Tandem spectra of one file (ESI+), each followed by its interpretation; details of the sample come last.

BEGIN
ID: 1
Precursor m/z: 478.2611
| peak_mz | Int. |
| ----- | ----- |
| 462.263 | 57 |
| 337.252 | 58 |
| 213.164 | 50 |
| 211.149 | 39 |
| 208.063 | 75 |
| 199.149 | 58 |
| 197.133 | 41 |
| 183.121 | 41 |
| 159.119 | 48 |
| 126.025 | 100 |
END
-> Ion formula probably C26H40NO5S+. RT 234 s.
Assigned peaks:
  m/z 159.119 C12H15+
  m/z 183.121 C11H19S+
  m/z 197.133 C15H17+
  m/z 199.149 C15H19+
  m/z 208.063 C10H10NO4+
  m/z 211.149 C16H19+
  m/z 213.164 C16H21+
  m/z 337.252 C24H33O+

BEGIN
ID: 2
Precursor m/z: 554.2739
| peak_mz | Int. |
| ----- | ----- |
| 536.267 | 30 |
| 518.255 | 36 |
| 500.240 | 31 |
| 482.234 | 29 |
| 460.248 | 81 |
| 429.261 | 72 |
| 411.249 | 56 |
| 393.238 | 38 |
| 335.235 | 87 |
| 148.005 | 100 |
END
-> Ion C26H45NNaO8S+, likely [M+Na]+ of C26H45NO8S; structure open. Likely class: Steroids and steroid derivatives. RT 236 s.
Ranked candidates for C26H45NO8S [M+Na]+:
  CC(CCC(=O)NCCS(=O)(=O)O)C1C(O)CC2C3C(O)CC4CC(O)CCC4(C)C3CC(O)C21C (in silico) 0.07
  CC(CCC(=O)NCCS(=O)(=O)O)C1CCC2(O)C3C(O)CC4CC(O)CC(O)C4(C)C3CCC12C 0.05
  something else 0.88
Assigned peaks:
  m/z 429.261 C24H38NaO5+
  m/z 536.267 C26H43NNaO7S+ (H2O lost)

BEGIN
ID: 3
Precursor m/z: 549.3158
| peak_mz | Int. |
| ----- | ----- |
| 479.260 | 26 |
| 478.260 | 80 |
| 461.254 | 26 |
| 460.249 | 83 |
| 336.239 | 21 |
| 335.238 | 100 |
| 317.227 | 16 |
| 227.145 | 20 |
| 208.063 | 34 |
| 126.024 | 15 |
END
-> Ion formula probably C26H49N2O8S+. This ion alone may not settle the call. RT 236 s.
Assigned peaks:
  m/z 126.024 C2H8NO3S+
  m/z 208.063 C10H10NO4+
  m/z 227.145 C16H19O+
  m/z 317.227 C16H33N2O2S+
  m/z 479.260 C25H39N2O5S+ (CH10O3 lost)

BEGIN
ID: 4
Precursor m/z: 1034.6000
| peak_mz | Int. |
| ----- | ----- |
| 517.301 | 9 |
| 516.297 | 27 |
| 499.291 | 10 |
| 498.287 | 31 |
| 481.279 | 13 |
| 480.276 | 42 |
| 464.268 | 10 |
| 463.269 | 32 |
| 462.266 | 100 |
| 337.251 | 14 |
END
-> Ion formula probably C46H92N5O16S2+. This ion alone may not settle the call. RT 246 s.

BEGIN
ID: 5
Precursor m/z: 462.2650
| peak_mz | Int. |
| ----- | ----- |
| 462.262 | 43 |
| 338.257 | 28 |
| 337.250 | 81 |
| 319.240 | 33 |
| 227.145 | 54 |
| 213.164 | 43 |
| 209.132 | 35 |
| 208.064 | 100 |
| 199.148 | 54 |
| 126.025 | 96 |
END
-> Ion formula probably C26H40NO4S+. RT 247 s.
Assigned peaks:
  m/z 199.148 C15H19+
  m/z 209.132 C16H17+
  m/z 213.164 C16H21+
  m/z 227.145 C16H19O+

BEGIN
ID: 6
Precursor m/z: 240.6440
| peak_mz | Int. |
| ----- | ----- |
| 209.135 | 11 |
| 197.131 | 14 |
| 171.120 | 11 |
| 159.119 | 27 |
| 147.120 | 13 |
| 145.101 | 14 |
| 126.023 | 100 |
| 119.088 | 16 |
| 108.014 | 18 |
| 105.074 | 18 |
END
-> No confident formula. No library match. RT 252 s.

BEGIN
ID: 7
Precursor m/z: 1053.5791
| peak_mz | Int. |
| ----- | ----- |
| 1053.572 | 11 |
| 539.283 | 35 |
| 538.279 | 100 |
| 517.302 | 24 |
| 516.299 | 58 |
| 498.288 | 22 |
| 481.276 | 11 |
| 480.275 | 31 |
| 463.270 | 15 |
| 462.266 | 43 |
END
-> Composition C52H90N2NaO14S2+; not identified further. Likely class: Steroids and steroid derivatives. RT 254 s.

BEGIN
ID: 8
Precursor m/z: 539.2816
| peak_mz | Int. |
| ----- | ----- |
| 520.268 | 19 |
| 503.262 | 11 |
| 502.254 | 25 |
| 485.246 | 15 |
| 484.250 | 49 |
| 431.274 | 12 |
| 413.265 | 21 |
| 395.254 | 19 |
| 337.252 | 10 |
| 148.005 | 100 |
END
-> Likely Taurocholic acid, CC(CCC(=O)NCCS(=O)(=O)O)C1CCC2C3C(O)CC4CC(O)CCC4(C)C3CC(O)C12C or a close isomer (C26H45NO7S, [M+Na]+). Likely class: Steroids and steroid derivatives. The selected precursor is its M+1 isotope peak. RT 255 s.

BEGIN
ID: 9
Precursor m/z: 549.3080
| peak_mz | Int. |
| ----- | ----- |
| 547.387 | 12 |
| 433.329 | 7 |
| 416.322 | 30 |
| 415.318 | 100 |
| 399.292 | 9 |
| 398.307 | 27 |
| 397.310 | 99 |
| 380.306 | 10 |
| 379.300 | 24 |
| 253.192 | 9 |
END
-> Composition C27H49O9S+; not identified further. A better scan would help confirm this. RT 261 s.

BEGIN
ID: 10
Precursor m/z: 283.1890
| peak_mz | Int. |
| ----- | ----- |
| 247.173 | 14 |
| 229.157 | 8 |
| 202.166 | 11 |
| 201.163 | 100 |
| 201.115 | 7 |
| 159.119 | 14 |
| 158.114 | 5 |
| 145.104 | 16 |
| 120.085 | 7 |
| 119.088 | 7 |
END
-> Ion C16H27O4+, likely [M+H]+ of C16H26O4; structure open. RT 261 s.
Assigned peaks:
  m/z 201.115 C10H17O4+ (C6H10 lost)
  m/z 201.163 C15H21+ (CH6O4 lost)
  m/z 247.173 C16H23O2+ (2 H2O lost)

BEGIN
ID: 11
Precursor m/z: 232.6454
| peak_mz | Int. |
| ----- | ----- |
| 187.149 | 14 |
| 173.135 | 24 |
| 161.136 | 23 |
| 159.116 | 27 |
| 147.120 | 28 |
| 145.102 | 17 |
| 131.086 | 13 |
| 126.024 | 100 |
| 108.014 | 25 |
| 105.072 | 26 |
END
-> No confident formula. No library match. RT 268 s.

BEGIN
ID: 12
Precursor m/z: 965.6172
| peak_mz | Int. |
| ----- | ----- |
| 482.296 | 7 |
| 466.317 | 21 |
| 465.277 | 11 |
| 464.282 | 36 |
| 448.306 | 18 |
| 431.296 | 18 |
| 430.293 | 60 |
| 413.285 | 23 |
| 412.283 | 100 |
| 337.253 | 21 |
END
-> Ion formula probably C54H93O10S2+. This ion alone may not settle the call. RT 274 s.
Assigned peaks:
  m/z 337.253 C24H33O+

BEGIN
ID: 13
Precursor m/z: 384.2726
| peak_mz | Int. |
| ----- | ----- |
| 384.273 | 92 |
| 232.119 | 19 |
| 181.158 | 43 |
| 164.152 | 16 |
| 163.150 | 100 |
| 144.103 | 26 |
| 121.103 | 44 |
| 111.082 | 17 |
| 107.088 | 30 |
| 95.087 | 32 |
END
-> Ion C21H38NO5+, likely [M+H]+ of C21H37NO5; structure open. RT 280 s.
Assigned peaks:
  m/z 95.087 C7H11+
  m/z 107.088 C8H11+
  m/z 111.082 C7H11O+
  m/z 121.103 C9H13+
  m/z 144.103 C7H14NO2+
  m/z 163.150 C12H19+
  m/z 181.158 C12H21O+
  m/z 232.119 C10H18NO5+
  m/z 384.273 C21H38NO5+ (precursor)

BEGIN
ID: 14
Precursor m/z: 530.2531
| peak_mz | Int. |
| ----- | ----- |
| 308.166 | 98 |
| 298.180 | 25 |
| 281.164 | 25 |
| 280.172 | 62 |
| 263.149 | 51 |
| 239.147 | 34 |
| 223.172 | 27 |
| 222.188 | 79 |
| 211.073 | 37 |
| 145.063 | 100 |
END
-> No confident formula. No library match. RT 284 s.

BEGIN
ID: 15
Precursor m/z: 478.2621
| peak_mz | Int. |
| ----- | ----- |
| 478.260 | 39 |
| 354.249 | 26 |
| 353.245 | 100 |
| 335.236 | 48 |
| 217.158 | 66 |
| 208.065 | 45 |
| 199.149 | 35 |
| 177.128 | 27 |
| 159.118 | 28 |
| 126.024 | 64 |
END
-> Ion C26H40NO5S+, likely [M+H]+ of C26H39NO5S; structure open. Likely class: Steroids and steroid derivatives. RT 286 s.
Ranked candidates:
  CC(CCC(=O)NCCS(=O)(=O)O)C1CCC2C3C=CC4=CC(=O)CCC4(C)C3CCC12C as [M+H]+ (in silico) 0.17
  CC(CCC(=O)NCCS(=O)(=O)O)C1CCC2C3C(O)CC4=CC(=O)CCC4(C)C3CCC12C as [M+H-H2O]+ 0.06
  something else 0.77
Assigned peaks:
  m/z 126.024 C2H8NO3S+
  m/z 159.118 C12H15+
  m/z 177.128 C12H17O+
  m/z 199.149 C15H19+
  m/z 208.065 C7H14NO4S+
  m/z 217.158 C15H21O+
  m/z 335.236 C24H31O+
  m/z 478.260 C26H40NO5S+ (precursor)

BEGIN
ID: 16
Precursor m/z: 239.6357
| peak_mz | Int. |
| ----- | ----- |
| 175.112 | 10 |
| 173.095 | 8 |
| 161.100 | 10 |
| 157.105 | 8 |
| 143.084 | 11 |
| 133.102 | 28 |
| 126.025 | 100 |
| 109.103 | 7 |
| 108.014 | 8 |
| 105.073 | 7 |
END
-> No confident formula. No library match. RT 288 s.

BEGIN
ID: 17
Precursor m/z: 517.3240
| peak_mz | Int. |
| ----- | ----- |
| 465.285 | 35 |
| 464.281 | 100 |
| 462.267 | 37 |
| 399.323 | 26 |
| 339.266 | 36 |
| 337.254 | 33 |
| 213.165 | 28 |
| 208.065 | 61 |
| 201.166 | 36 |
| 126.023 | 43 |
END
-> [M+NH4]+ of C26H45NO6S; best candidate, uncertain: Taurodeoxycholic acid, CC(CCC(=O)NCCS(=O)(=O)O)C1CCC2C3CCC4CC(O)CCC4(C)C3CC(O)C12C. Likely class: Steroids and steroid derivatives. RT 289 s.
Ranked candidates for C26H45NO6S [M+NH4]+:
  Taurodeoxycholic acid, CC(CCC(=O)NCCS(=O)(=O)O)C1CCC2C3CCC4CC(O)CCC4(C)C3CC(O)C12C 0.56
  CC(CCC(=O)NCCS(=O)(=O)O)C1CCC2C3C(O)CC4CCCCC4(C)C3CC(O)C12C 0.05
  CC(CCC(=O)NCCS(=O)(=O)O)C1CCC2C1C(C)CC1C2C(O)CC2CC(O)CCC21C 0.04
  something else 0.35
Assigned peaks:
  m/z 126.023 C2H8NO3S+
  m/z 201.166 C15H21+
  m/z 208.065 C7H14NO4S+
  m/z 213.165 C16H21+
  m/z 339.266 C19H35N2O3+
  m/z 399.323 C22H43N2O4+
  m/z 464.281 C26H42NO4S+ (2 H2O + NH3 lost)

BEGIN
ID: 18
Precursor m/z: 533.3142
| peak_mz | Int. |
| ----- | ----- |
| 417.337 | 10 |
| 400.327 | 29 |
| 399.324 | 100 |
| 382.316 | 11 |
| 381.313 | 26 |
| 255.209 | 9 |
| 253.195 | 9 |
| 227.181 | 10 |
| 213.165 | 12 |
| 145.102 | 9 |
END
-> Composition C27H49O8S+; not identified further. Some main peaks are unassigned, so the spectrum may be mixed. RT 290 s.

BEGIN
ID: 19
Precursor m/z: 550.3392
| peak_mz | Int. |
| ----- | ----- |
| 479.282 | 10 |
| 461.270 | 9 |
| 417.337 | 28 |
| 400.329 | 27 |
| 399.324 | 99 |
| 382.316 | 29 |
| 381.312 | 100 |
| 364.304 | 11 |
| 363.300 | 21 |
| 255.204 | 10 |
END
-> Composition C27H52NO8S+; not identified further. RT 292 s.

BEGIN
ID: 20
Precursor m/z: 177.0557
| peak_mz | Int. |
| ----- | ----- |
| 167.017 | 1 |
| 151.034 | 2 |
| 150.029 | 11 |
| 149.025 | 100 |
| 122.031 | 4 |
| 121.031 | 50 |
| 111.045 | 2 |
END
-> Composition C10H9O3+; not identified further. A better scan would help confirm this. RT 294 s.
Ranked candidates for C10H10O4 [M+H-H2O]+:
  Monoethyl phthalate, CCOC(=O)c1ccccc1C(=O)O 0.32
  something else 0.68
Assigned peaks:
  m/z 149.025 C8H5O3+ (C2H4 lost)

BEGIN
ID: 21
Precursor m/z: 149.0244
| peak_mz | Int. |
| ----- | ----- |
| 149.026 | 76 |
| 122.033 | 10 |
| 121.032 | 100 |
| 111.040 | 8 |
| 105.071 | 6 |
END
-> Ion formula probably C8H5O3+. A better scan would help confirm this. RT 294 s.

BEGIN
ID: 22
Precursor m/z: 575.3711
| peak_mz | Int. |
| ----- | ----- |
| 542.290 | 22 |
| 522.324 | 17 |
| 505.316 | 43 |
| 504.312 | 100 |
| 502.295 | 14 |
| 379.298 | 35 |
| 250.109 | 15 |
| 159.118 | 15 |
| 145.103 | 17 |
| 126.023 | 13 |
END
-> [M+NH4]+ of C29H51NO7S; a weak lead is CC(CCCC(C)C1CCC2C3C(O)CC4CC(O)CCC4(C)C3CC(O)C12C)C(=O)NCCS(=O)(=O)O or something close to it. Likely class: Steroids and steroid derivatives. A better scan would help confirm this. RT 297 s.
Ranked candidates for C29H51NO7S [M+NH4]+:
  CC(CCCC(C)C1CCC2C3C(O)CC4CC(O)CCC4(C)C3CC(O)C12C)C(=O)NCCS(=O)(=O)O 0.21
  CC(CCCC(C)C1CCC2C3C(O)CC4CC(O)CC(O)C4(C)C3CCC12C)C(=O)NCCS(=O)(=O)O 0.03
  something else 0.76
Assigned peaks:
  m/z 126.023 C2H8NO3S+
  m/z 145.103 C11H13+
  m/z 159.118 C12H15+
  m/z 250.109 C13H16NO4+
  m/z 504.312 C29H46NO4S+ (H9NO3 lost)
  m/z 522.324 C29H48NO5S+ (2 H2O + NH3 lost)

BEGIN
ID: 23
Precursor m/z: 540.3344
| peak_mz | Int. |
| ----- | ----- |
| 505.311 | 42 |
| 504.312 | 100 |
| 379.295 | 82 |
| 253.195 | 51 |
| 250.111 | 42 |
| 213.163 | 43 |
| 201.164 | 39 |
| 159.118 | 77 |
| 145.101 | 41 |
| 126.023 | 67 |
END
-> Composition C29H50NO6S+; not identified further. Likely class: Steroids and steroid derivatives. RT 297 s.
Ranked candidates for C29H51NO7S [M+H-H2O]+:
  CC(CCCC(C)C1CCC2C3C(O)CC4CC(O)CCC4(C)C3CC(O)C12C)C(=O)NCCS(=O)(=O)O 0.26
  something else 0.74
Assigned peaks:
  m/z 126.023 C2H8NO3S+
  m/z 145.101 C11H13+
  m/z 159.118 C12H15+
  m/z 201.164 C15H21+
  m/z 253.195 C19H25+

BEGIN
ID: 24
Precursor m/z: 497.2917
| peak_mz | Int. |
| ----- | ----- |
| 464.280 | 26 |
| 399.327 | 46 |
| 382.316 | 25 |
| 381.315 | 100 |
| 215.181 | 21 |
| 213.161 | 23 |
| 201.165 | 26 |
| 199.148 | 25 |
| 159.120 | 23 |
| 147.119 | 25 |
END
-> Composition C27H45O6S+; not identified further. Likely class: Steroids and steroid derivatives. RT 297 s.
Assigned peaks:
  m/z 147.119 C11H15+
  m/z 159.120 C9H19S+
  m/z 199.148 C15H19+
  m/z 201.165 C15H21+
  m/z 215.181 C16H23+
  m/z 399.327 C27H43O2+ (H2O4S lost)

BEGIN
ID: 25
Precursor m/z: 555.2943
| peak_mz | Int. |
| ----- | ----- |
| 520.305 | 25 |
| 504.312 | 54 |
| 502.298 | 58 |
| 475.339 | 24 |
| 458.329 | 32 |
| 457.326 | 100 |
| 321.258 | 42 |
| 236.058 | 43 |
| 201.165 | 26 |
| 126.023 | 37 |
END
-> Ion C27H48NaO8S+, likely [M+Na]+ of C27H48O8S; structure open. Likely class: Steroids and steroid derivatives. A better scan would help confirm this. RT 298 s.
Assigned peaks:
  m/z 201.165 C15H21+
  m/z 475.339 C27H48NaO5+ (SO3 lost)

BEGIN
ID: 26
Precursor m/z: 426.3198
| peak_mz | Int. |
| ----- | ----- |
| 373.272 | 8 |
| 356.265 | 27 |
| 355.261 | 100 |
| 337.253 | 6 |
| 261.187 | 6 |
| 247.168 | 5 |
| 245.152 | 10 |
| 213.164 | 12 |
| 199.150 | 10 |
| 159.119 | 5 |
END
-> Composition C24H44NO5+; not identified further. A better scan would help confirm this. RT 299 s.

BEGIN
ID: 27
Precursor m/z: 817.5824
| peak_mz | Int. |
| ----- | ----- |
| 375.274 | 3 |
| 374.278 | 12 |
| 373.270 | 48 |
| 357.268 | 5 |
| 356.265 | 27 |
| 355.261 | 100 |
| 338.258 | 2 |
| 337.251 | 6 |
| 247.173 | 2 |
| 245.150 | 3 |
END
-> Composition C48H81O10+; not identified further. A better scan would help confirm this. RT 299 s.

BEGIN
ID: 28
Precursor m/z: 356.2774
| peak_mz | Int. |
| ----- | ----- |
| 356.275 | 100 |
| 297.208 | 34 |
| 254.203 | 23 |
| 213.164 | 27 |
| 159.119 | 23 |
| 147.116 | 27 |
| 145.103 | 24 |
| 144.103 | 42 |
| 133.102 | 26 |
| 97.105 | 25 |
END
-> Mass differences fit C3H9N to 297.208. Ranked ion formulas (unconfirmed): C20H38NO4+, score 0.61. If C20H38NO4+: peaks explained: 297.208 C17H29O4+, 159.119 C12H15+, 147.116 C11H15+, 145.103 C11H13+, 133.102 C10H13+. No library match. RT 301 s.

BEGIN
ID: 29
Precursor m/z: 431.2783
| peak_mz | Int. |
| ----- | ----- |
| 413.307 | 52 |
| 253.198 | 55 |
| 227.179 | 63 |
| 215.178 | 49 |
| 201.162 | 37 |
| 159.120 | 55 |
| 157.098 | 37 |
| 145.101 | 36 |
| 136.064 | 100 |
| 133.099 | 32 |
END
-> No confident formula. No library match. RT 304 s.

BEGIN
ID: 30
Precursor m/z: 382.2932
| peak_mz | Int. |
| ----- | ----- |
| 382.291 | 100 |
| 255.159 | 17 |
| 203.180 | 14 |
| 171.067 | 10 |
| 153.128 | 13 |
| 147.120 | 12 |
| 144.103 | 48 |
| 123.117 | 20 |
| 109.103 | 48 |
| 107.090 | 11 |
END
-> Small ions: 109.103 C8H13+. No confident formula. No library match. RT 305 s.

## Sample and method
Source given for the study: animalia
Acquired on: maXis
Preparation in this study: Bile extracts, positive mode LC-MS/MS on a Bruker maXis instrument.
Material: bile
Method: positive mode LC-MS/MS, maXis
Project: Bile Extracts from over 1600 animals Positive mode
